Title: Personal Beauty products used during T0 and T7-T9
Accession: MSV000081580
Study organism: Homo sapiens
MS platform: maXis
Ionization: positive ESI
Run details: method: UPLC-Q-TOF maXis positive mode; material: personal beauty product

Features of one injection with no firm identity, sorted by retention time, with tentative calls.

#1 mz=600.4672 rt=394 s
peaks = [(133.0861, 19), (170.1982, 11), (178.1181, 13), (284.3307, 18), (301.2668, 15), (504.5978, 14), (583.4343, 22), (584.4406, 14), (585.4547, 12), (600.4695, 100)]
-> Best ion formula, uncertain: C30H66NO10+.

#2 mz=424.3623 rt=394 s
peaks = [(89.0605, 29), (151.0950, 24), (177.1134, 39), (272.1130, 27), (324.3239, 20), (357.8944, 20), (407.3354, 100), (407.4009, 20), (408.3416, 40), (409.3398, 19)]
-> [M+NH4]+ of C22H46O6; probably Laureth-5, CCCCCCCCCCCCOCCOCCOCCOCCOCCO or a near isomer.

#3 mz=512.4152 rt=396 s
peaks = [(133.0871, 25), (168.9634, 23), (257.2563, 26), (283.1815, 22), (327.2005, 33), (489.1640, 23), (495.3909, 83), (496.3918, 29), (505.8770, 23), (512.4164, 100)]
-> Best ion formula, uncertain: C26H58NO8+. A better scan would help confirm this. Much of the strong signal is not assigned to this ion.

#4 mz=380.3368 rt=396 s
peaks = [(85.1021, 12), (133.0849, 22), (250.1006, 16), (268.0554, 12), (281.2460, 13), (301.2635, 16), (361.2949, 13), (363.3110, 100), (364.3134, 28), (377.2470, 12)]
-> [M+NH4]+ of C20H42O5; probably 3,6,9,12-Tetraoxatetracosan-1-ol, CCCCCCCCCCCCOCCOCCOCCOCCO or a near isomer. (p = 0.83).
Fragment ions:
- 363.3110 C20H43O5+ (NH3 lost)
- 281.2460 C18H33O2+ (C2H13NO3 lost)
- 85.1021 C6H13+
Possible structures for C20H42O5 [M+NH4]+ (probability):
- 3,6,9,12-Tetraoxatetracosan-1-ol, CCCCCCCCCCCCOCCOCCOCCOCCO (83%)
- none of these (17%)

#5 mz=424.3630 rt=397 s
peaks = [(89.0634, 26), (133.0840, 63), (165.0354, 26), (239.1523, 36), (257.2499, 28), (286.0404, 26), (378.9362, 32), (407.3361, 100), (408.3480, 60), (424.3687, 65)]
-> Neutral losses: NH3 to 407.3361.

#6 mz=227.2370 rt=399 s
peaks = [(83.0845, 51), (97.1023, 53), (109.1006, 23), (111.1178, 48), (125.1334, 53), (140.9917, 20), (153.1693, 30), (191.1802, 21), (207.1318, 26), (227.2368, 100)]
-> Best ion formula, uncertain: C15H31O+.

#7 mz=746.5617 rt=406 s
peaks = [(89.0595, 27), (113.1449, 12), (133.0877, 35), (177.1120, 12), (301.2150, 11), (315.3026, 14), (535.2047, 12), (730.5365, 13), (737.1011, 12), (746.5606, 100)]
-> Best ion formula, uncertain: C37H80NO13+.

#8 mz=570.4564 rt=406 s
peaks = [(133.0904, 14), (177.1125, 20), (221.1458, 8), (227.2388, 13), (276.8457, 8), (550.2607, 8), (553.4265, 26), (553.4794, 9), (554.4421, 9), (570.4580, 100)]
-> Neutral losses: NH3 to 553.4265.
